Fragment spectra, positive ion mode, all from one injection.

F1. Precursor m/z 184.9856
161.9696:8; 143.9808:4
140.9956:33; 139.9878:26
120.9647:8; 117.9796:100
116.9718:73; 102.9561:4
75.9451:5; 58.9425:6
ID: Likely inorganic or metal-containing ion. Estimated probability 0.80. RT = 574 s

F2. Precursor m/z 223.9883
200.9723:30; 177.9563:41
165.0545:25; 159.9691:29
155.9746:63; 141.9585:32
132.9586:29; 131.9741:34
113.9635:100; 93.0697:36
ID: Likely inorganic or metal-containing ion. Estimated probability 0.80. RT = 575 s

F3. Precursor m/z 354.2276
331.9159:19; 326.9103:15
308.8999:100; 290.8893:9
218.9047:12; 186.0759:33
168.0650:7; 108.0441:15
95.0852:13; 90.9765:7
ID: Tentative composition C19H32NO5+. Another ion of the same compound would help confirm this. Some main peaks are unassigned, so the spectrum may be mixed. RT = 576 s

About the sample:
MS platform: Orbitrap Fusion Lumos
Preparation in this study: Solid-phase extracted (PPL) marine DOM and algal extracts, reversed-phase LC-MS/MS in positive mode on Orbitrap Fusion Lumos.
Run type: pooled QC
Method: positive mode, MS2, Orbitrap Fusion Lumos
Project: DOM LCMS-Interlab Study 2021 Lab5, version 2
Repository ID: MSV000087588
